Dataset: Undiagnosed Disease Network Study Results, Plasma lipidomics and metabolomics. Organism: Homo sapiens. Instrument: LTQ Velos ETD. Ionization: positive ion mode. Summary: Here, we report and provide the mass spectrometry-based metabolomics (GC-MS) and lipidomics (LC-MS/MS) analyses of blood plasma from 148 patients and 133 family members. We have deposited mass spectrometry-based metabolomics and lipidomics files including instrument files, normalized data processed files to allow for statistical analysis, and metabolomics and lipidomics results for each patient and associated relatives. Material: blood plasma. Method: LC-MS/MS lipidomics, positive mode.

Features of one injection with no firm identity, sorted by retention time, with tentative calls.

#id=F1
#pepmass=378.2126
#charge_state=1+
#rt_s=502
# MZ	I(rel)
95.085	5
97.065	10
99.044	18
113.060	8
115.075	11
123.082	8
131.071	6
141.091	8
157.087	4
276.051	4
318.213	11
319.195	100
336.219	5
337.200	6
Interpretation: Low-mass fragments fit 141.091 C8H13O2+, 131.071 C6H11O3+, 115.075 C6H11O2+, 113.060 C6H9O2+, 95.085 C7H11+. Formula: undetermined. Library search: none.

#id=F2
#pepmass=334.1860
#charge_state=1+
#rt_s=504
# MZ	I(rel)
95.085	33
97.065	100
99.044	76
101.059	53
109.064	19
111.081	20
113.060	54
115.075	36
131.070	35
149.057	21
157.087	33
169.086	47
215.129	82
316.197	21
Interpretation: Tentative composition C15H28NO7+. The call may need more than this one scan.
Annotated peaks: m/z 95.085 C7H11+; m/z 97.065 C6H9O+; m/z 99.044 C5H7O2+; m/z 101.059 C5H9O2+; m/z 109.064 C7H9O+; m/z 111.081 C7H11O+; m/z 113.060 C6H9O2+; m/z 115.075 C6H11O2+; m/z 131.070 C6H11O3+; m/z 157.087 C8H13O3+; m/z 169.086 C9H13O3+; m/z 215.129 C11H19O4+

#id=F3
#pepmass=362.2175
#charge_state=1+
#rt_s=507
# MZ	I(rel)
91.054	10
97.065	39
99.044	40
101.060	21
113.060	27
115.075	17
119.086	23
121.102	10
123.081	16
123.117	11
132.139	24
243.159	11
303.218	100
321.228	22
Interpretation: Ion formula C17H32NO7+; adduct and structure open. This scan alone may not settle the call.
Annotated peaks: m/z 91.054 C7H7+; m/z 97.065 C6H9O+; m/z 99.044 C5H7O2+; m/z 101.060 C5H9O2+; m/z 113.060 C6H9O2+; m/z 115.075 C6H11O2+; m/z 119.086 C9H11+; m/z 121.102 C9H13+; m/z 123.081 C8H11O+; m/z 123.117 C9H15+; m/z 243.159 C13H23O4+; m/z 303.218 C16H31O5+

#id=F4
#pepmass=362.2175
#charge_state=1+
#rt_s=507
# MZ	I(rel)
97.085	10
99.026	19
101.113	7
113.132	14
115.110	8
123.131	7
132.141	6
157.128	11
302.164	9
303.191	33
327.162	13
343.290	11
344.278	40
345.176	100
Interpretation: Ion formula C17H32NO7+; adduct and structure open. This scan alone may not settle the call.

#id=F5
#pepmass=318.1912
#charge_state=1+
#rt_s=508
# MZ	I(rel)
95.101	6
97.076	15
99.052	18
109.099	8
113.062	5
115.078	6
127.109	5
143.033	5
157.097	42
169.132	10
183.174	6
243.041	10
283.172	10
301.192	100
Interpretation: Ion formula C15H28NO6+; adduct and structure open. This scan alone may not settle the call.

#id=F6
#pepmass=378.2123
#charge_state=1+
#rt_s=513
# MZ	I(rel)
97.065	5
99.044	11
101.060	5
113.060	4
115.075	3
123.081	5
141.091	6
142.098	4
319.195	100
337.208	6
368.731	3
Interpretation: Low-mass fragments fit 123.081 C8H11O+, 101.060 C5H9O2+, 97.065 C6H9O+. Formula: undetermined. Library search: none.

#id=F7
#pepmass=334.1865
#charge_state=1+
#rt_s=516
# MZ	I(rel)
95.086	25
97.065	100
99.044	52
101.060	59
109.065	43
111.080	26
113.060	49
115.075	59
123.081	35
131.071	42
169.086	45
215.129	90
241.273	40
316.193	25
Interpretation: Ion C15H28NO7+, likely [M+NH4]+ of C15H24O7; structure open. This scan alone may not settle the call.
Annotated peaks: m/z 95.086 C7H11+; m/z 97.065 C6H9O+; m/z 99.044 C5H7O2+; m/z 101.060 C5H9O2+; m/z 109.065 C7H9O+; m/z 111.080 C7H11O+; m/z 113.060 C6H9O2+; m/z 115.075 C6H11O2+; m/z 123.081 C8H11O+; m/z 131.071 C6H11O3+; m/z 169.086 C9H13O3+; m/z 215.129 C11H19O4+

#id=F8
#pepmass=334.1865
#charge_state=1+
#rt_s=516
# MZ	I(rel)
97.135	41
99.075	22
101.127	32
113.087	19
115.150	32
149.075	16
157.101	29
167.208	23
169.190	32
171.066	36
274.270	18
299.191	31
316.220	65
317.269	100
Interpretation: Tentative composition C15H28NO7+. This scan alone may not settle the call.

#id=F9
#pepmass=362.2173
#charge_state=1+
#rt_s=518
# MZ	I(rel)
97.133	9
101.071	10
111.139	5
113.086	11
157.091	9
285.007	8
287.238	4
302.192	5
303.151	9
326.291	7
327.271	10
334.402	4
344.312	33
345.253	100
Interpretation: Ion formula C17H32NO7+; adduct and structure open. This scan alone may not settle the call.

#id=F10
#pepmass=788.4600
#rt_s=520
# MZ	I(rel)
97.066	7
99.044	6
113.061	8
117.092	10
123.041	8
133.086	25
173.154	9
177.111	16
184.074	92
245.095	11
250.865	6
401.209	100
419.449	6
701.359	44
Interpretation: Low-mass fragments fit 173.154 C10H21O2+, 133.086 C6H13O3+, 117.092 C6H13O2+, 113.061 C6H9O2+, 97.066 C6H9O+. Formula: undetermined. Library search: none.

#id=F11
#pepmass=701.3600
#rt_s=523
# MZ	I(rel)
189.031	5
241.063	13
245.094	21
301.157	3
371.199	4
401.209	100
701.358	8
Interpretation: Tentative composition C35H59O10P2+.
Annotated peaks: m/z 189.031 C7H10O4P+; m/z 241.063 C11H14O4P+; m/z 245.094 C11H18O4P+; m/z 401.209 C20H34O6P+; m/z 701.358 C35H59O10P2+ (precursor)

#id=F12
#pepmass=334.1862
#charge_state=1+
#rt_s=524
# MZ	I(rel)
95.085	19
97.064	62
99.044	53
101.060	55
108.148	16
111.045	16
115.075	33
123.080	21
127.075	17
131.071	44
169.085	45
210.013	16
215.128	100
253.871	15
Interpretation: Ion C15H28NO7+, likely [M+NH4]+ of C15H24O7; structure open. This scan alone may not settle the call.
Annotated peaks: m/z 95.085 C7H11+; m/z 97.064 C6H9O+; m/z 99.044 C5H7O2+; m/z 101.060 C5H9O2+; m/z 111.045 C6H7O2+; m/z 115.075 C6H11O2+; m/z 123.080 C8H11O+; m/z 127.075 C7H11O2+; m/z 131.071 C6H11O3+; m/z 169.085 C9H13O3+; m/z 215.128 C11H19O4+

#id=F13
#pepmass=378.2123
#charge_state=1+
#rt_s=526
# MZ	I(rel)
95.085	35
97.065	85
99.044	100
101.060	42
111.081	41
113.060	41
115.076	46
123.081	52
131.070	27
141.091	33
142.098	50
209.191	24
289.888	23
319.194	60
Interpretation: Tentative composition C17H32NO8+. The call may need more than this one scan.
Annotated peaks: m/z 95.085 C7H11+; m/z 97.065 C6H9O+; m/z 99.044 C5H7O2+; m/z 101.060 C5H9O2+; m/z 111.081 C7H11O+; m/z 113.060 C6H9O2+; m/z 115.076 C6H11O2+; m/z 123.081 C8H11O+; m/z 131.070 C6H11O3+; m/z 141.091 C8H13O2+

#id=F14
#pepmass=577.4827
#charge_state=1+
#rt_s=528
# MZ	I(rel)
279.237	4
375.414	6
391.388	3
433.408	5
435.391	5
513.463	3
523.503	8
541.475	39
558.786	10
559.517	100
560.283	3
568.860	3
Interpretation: Ion formula C36H65O5+; adduct and structure open. This scan alone may not settle the call. Some main peaks are unassigned, so the spectrum may be mixed.

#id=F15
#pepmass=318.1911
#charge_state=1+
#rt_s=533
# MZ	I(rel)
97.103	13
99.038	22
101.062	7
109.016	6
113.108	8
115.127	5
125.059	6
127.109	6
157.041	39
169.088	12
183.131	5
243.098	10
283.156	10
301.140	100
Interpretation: Ion formula C15H28NO6+; adduct and structure open. This scan alone may not settle the call.
